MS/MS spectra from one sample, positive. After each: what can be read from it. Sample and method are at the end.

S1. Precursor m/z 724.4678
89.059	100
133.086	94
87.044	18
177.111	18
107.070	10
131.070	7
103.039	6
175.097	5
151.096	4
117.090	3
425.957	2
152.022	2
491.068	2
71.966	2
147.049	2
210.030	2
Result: Best ion formula, uncertain: C32H70NO16+. Retention 267 s.
Chance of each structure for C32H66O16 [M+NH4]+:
- OCCOCCOCCOCCOCCOCCOCCOCCCCOCCOCCOCCOCCOCCOCCOCCO (in silico) (0.11)
- CCOCCOCCOCCOCCOCCOCCOCCOCCOCCOCCOCCOCCOCCOCCOCCO (0.04)
- something else (0.85)
Peak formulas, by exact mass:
- 87.044: C4H7O2+
- 89.059: C4H9O2+
- 103.039: C4H7O3+
- 107.070: C4H11O3+
- 131.070: C6H11O3+
- 133.086: C6H13O3+
- 175.097: C8H15O4+
- 177.111: C8H17O4+

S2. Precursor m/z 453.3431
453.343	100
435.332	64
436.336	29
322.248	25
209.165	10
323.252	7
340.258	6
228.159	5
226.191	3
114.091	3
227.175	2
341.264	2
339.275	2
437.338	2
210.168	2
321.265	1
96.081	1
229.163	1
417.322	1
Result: Tentatively O=C1CCCCCNC(=O)CCCCCNC(=O)CCCCCNC(=O)CCCCCN1 (C24H44N4O4, [M+H]+). Class: Lactams. Retention 234 s.
Chance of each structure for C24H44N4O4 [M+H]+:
- O=C1CCCCCNC(=O)CCCCCNC(=O)CCCCCNC(=O)CCCCCN1 (0.65)
- something else (0.35)
Peak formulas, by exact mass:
- 209.165: C12H21N2O+
- 226.191: C12H24N3O+
- 228.159: C12H22NO3+
- 322.248: C18H32N3O2+
- 340.258: C18H34N3O3+
- 435.332: C24H43N4O3+ loss of H2O
- 453.343: C24H45N4O4+ (precursor)

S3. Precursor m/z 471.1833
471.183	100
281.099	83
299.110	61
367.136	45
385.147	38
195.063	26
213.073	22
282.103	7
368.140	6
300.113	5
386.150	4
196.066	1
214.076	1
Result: Likely CC(O)CC(=O)OC(C)CC(=O)OC(C)CC(=O)OC(C)CC(=O)OC(C)CC(=O)O (C20H32O11, [M+Na]+). Class: Carboxylic acids and derivatives. Retention 379 s.
Chance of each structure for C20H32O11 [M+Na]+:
- CC(O)CC(=O)OC(C)CC(=O)OC(C)CC(=O)OC(C)CC(=O)OC(C)CC(=O)O (0.78)
- something else (0.22)
Peak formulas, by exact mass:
- 195.063: C8H12NaO4+
- 213.073: C8H14NaO5+
- 281.099: C12H18NaO6+
- 299.110: C12H20NaO7+
- 367.136: C16H24NaO8+
- 385.147: C16H26NaO9+ loss of C4H6O2
- 471.183: C20H32NaO11+ (precursor)

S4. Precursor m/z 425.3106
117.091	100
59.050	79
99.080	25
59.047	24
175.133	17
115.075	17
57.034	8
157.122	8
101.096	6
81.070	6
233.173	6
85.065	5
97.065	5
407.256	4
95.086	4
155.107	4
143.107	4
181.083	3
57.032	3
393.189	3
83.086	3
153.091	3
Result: Tentatively PPG (7), CC(O)COC(C)COC(C)COC(C)COC(C)COC(C)COC(C)CO (C21H44O8, [M+H]+). Class: Organooxygen compounds. Retention 399 s.
Chance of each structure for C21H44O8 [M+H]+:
- PPG (7), CC(O)COC(C)COC(C)COC(C)COC(C)COC(C)COC(C)CO (0.66)
- something else (0.34)
Peak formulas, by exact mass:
- 59.050: C3H7O+
- 81.070: C6H9+
- 85.065: C5H9O+
- 97.065: C6H9O+
- 99.080: C6H11O+
- 101.096: C6H13O+
- 115.075: C6H11O2+
- 117.091: C6H13O2+
- 157.122: C9H17O2+
- 175.133: C9H19O3+
- 233.173: C12H25O4+

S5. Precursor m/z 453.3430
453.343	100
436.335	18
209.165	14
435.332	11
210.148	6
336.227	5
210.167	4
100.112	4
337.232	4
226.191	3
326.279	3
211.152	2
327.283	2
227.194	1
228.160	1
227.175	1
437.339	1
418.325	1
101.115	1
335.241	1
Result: Ion formula C24H45N4O4+; adduct and structure open. Retention 246 s.
Peak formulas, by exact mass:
- 100.112: C6H14N+
- 209.165: C12H21N2O+
- 210.148: C12H20NO2+
- 226.191: C12H24N3O+
- 227.175: C12H23N2O2+
- 228.160: C12H22NO3+
- 326.279: C18H36N3O2+
- 336.227: C18H30N3O3+
- 435.332: C24H43N4O3+ loss of H2O
- 453.343: C24H45N4O4+ (precursor)

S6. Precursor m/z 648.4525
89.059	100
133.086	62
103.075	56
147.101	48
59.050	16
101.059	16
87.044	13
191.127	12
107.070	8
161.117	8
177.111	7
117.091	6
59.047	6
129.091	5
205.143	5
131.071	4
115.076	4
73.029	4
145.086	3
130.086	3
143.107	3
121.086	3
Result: Likely formula C30H62O13 ([M+NH4]+, ion C30H66NO13+). Class: Organooxygen compounds. Retention 377 s.
Peak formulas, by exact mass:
- 59.050: C3H7O+
- 87.044: C4H7O2+
- 89.059: C4H9O2+
- 101.059: C5H9O2+
- 103.075: C5H11O2+
- 107.070: C4H11O3+
- 117.091: C6H13O2+
- 129.091: C7H13O2+
- 131.071: C6H11O3+
- 133.086: C6H13O3+
- 147.101: C7H15O3+
- 161.117: C8H17O3+
- 177.111: C8H17O4+
- 191.127: C9H19O4+
- 205.143: C10H21O4+

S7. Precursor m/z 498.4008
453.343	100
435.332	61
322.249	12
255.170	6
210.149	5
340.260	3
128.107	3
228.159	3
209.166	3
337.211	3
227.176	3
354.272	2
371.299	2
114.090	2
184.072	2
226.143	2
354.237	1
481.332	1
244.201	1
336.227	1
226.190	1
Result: Losses from the precursor: C2H7N to 453.343. No formula scored well. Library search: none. Retention 233 s.

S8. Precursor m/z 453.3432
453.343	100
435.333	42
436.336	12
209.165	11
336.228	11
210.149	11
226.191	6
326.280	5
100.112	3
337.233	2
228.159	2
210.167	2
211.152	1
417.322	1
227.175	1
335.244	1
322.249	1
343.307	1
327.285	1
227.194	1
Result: Tentatively O=C1CCCCC(=O)NCCCCCCNC(=O)CCCCC(=O)NCCCCCCN1 (C24H44N4O4, [M+H]+). Retention 257 s.
Chance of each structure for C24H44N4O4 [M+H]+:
- O=C1CCCCC(=O)NCCCCCCNC(=O)CCCCC(=O)NCCCCCCN1 (0.65)
- O=C1CCCCCNC(=O)CCCCCNC(=O)CCCCCNC(=O)CCCCCN1 (0.08)
- something else (0.27)
Peak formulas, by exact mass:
- 100.112: C6H14N+
- 209.165: C12H21N2O+
- 210.149: C12H20NO2+
- 226.191: C12H24N3O+
- 228.159: C12H22NO3+
- 326.280: C18H36N3O2+
- 336.228: C18H30N3O3+
- 435.333: C24H43N4O3+ loss of H2O
- 453.343: C24H45N4O4+ (precursor)

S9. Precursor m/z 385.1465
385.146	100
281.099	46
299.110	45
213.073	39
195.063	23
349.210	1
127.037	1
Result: Likely CC(O)CC(=O)OC(C)CC(=O)OC(C)CC(=O)OC(C)CC(=O)O (C16H26O9, [M+Na]+). Retention 326 s.
Chance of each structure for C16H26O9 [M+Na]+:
- CC(O)CC(=O)OC(C)CC(=O)OC(C)CC(=O)OC(C)CC(=O)O (0.78)
- something else (0.22)
Peak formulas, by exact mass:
- 195.063: C8H12NaO4+
- 213.073: C8H14NaO5+
- 281.099: C12H18NaO6+
- 299.110: C12H20NaO7+ loss of C4H6O2
- 385.146: C16H26NaO9+ (precursor)

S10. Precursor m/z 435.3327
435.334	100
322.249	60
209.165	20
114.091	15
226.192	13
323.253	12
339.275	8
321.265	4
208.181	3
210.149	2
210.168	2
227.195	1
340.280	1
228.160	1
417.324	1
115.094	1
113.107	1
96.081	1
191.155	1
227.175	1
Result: Best ion formula, uncertain: C24H43N4O3+. Retention 235 s.
Peak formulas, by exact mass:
- 114.091: C6H12NO+
- 208.181: C12H22N3+
- 209.165: C12H21N2O+
- 210.149: C12H20NO2+
- 226.192: C12H24N3O+
- 322.249: C18H32N3O2+
- 435.334: C24H43N4O3+ (precursor)

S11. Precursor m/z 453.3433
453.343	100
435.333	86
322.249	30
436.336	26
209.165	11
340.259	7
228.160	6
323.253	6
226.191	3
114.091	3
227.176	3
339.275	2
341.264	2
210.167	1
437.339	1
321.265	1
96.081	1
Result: Tentatively O=C1CCCCCNC(=O)CCCCCNC(=O)CCCCCNC(=O)CCCCCN1 (C24H44N4O4, [M+H]+). Class: Lactams. Retention 232 s.
Chance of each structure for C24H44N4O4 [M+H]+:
- O=C1CCCCCNC(=O)CCCCCNC(=O)CCCCCNC(=O)CCCCCN1 (0.65)
- something else (0.35)
Peak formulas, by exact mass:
- 209.165: C12H21N2O+
- 228.160: C12H22NO3+
- 322.249: C18H32N3O2+
- 340.259: C18H34N3O3+
- 435.333: C24H43N4O3+ loss of H2O
- 453.343: C24H45N4O4+ (precursor)

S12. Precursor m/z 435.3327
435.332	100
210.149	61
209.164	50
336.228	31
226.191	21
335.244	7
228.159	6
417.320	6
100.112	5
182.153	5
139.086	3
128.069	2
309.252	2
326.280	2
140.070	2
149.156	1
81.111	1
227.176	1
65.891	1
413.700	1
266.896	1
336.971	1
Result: Best ion formula, uncertain: C24H43N4O3+. A better scan would help confirm this. Retention 247 s.
Peak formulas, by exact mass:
- 100.112: C6H14N+
- 139.086: C7H11N2O+
- 182.153: C11H20NO+
- 209.164: C12H21N2O+
- 210.149: C12H20NO2+
- 226.191: C12H24N3O+
- 228.159: C12H22NO3+
- 335.244: C18H31N4O2+
- 336.228: C18H30N3O3+ loss of C6H13N
- 417.320: C24H41N4O2+ loss of H2O
- 435.332: C24H43N4O3+ (precursor)

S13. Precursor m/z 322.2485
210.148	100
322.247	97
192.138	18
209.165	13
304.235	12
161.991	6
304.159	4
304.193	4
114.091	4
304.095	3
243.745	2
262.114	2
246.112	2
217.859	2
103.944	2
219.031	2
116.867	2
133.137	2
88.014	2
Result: Best ion formula, uncertain: C18H32N3O2+. A better scan would help confirm this. Retention 330 s.
Peak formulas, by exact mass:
- 192.138: C12H18NO+
- 209.165: C12H21N2O+
- 210.148: C12H20NO2+
- 322.247: C18H32N3O2+ (precursor)

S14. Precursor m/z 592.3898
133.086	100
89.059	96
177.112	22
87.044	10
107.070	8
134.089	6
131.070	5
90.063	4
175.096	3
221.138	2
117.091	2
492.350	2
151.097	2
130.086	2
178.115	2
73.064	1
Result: Likely formula C26H54O13 ([M+NH4]+, ion C26H58NO13+). Class: Organooxygen compounds. Retention 240 s.
Chance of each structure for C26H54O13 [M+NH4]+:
- CCOCCOCCOCCOCCOCCOCCOCCOCCOCCOCCOCCOCCO (0.43)
- OCCOCCOCCOCCOCCOCCCCOCCOCCOCCOCCOCCOCCO (0.05)
- something else (0.52)
Peak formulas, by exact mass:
- 87.044: C4H7O2+
- 89.059: C4H9O2+
- 107.070: C4H11O3+
- 131.070: C6H11O3+
- 133.086: C6H13O3+
- 177.112: C8H17O4+

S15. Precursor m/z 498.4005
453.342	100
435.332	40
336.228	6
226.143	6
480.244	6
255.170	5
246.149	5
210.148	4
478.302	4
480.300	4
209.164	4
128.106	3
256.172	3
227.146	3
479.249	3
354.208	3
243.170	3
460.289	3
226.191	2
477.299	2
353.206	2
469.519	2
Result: Best ion formula, uncertain: C25H56NO8+. The call may need more than this one scan. Retention 247 s.

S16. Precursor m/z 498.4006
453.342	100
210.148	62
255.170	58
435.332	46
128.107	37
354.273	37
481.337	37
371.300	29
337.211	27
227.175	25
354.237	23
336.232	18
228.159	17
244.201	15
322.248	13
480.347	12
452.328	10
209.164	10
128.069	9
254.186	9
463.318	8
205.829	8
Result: Losses from the precursor: C2H7N to 453.342. Small ions: 128.107 C7H14NO+. No formula scored well. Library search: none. Retention 234 s.

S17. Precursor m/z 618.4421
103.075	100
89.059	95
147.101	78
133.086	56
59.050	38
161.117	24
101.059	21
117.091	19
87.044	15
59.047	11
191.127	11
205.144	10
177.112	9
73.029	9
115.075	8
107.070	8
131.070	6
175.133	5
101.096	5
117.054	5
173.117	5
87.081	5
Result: Likely formula C29H60O12 ([M+NH4]+, ion C29H64NO12+). Class: Organooxygen compounds. Retention 404 s.
Peak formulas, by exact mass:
- 59.050: C3H7O+
- 73.029: C3H5O2+
- 87.044: C4H7O2+
- 87.081: C5H11O+
- 89.059: C4H9O2+
- 101.059: C5H9O2+
- 101.096: C6H13O+
- 103.075: C5H11O2+
- 107.070: C4H11O3+
- 115.075: C6H11O2+
- 117.054: C5H9O3+
- 117.091: C6H13O2+
- 131.070: C6H11O3+
- 133.086: C6H13O3+
- 147.101: C7H15O3+
- 161.117: C8H17O3+
- 173.117: C9H17O3+
- 175.133: C9H19O3+
- 177.112: C8H17O4+
- 191.127: C9H19O4+
- 205.144: C10H21O4+

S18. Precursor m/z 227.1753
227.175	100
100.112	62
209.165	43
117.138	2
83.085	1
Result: Likely formula C12H22N2O2 ([M+H]+, ion C12H23N2O2+). Retention 226 s.
Chance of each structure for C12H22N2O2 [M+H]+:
- 1,8-diazacyclotetradecane-2,7-dione, O=C1CCCCC(=O)NCCCCCCN1 (0.38)
- something else (0.62)
Peak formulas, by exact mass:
- 100.112: C6H14N+
- 209.165: C12H21N2O+ loss of H2O
- 227.175: C12H23N2O2+ (precursor)

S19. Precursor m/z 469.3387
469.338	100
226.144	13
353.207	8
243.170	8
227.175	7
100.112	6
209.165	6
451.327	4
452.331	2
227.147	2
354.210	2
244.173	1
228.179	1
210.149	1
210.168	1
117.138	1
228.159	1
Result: Likely formula C24H44N4O5 ([M+H]+, ion C24H45N4O5+). Retention 226 s.
Chance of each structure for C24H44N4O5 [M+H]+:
- O=C1CCCCC(=O)NCCCCCCNC(=O)CC(O)CCC(=O)NCCCCCCN1 (in silico) (0.09)
- O=C1CCCCC(=O)NCCCCCCNC(=O)C(O)CCCC(=O)NCCCCCCN1 (in silico) (0.03)
- O=C1CCCCC(=O)NCCCCC(O)CNC(=O)CCCCC(=O)NCCCCCCN1 (in silico) (0.03)
- something else (0.85)
Peak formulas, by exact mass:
- 100.112: C6H14N+
- 117.138: C6H17N2+
- 209.165: C12H21N2O+
- 210.149: C12H20NO2+
- 226.144: C12H20NO3+
- 227.175: C12H23N2O2+
- 228.159: C12H22NO3+
- 243.170: C12H23N2O3+
- 353.207: C18H29N2O5+
- 451.327: C24H43N4O4+ loss of H2O
- 469.338: C24H45N4O5+ (precursor)

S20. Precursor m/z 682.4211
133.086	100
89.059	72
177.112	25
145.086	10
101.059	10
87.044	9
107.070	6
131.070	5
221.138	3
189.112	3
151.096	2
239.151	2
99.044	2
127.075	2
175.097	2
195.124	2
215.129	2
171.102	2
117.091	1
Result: Likely formula C29H60O16 ([M+NH4]+, ion C29H64NO16+). Retention 241 s.
Chance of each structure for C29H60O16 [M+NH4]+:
- OCCOCCOCCOCCOCCOCCOCCOCC(O)COCCOCCOCCOCCOCCOCCO (in silico) (0.09)
- COC(O)COCCOCCOCCOCCOCCOCCOCCOCCOCCOCCOCCOCCOCCO (0.05)
- OCCOCCOCCOCCOCCOCCOCC(O)CC(O)COCCOCCOCCOCCOCCOCCO (in silico) (0.03)
- something else (0.83)
Peak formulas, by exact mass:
- 87.044: C4H7O2+
- 89.059: C4H9O2+
- 101.059: C5H9O2+
- 107.070: C4H11O3+
- 131.070: C6H11O3+
- 133.086: C6H13O3+
- 145.086: C7H13O3+
- 177.112: C8H17O4+

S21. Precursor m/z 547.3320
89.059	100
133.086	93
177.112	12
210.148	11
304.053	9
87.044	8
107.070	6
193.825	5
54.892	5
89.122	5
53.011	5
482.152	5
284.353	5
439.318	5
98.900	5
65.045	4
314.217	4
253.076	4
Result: Likely dodecaethylene glycol, OCCOCCOCCOCCOCCOCCOCCOCCOCCOCCOCCOCCO (C24H50O13, [M+H]+). A better scan would help confirm this. Retention 243 s.
Chance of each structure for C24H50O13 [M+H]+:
- dodecaethylene glycol, OCCOCCOCCOCCOCCOCCOCCOCCOCCOCCOCCOCCO (0.77)
- OCCOCCOCCOCCOCCOCCCCOCCOCCOCCOCCOCCOO (0.04)
- something else (0.19)
Peak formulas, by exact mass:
- 87.044: C4H7O2+
- 89.059: C4H9O2+ (piece *CCOCCO)
- 107.070: C4H11O3+ (piece *OCCOCCO)
- 133.086: C6H13O3+ (piece *CCOCCOCCO)
- 177.112: C8H17O4+ (piece *CCOCCOCCOCCO)

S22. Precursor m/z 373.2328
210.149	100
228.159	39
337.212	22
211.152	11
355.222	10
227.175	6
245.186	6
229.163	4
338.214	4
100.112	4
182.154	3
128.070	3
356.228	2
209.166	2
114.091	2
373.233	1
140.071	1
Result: Likely O=C(O)CCCCC(=O)NCCCCCCNC(=O)CCCCC(=O)O (C18H32N2O6, [M+H]+). Retention 231 s.
Chance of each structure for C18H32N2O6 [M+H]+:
- O=C(O)CCCCC(=O)NCCCCCCNC(=O)CCCCC(=O)O (0.73)
- something else (0.27)
Peak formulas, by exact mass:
- 210.149: C12H20NO2+
- 227.175: C12H23N2O2+
- 228.159: C12H22NO3+ (piece *CCCCCCNC(=O)CCCCC(=O)O)
- 245.186: C12H25N2O3+ (piece *NCCCCCCNC(=O)CCCCC(=O)O)
- 337.212: C18H29N2O4+ loss of 2 H2O
- 355.222: C18H31N2O5+ loss of H2O
- 373.233: C18H33N2O6+ (precursor)

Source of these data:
Source given for the study: environmental samples
Mass spectrometer: LTQ Orbitrap Elite
Latitude and longitude as deposited: 32.63 N, 117.14 W
Material: aerosol
Method: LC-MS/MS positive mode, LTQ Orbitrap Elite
Setting: coastal air
Title: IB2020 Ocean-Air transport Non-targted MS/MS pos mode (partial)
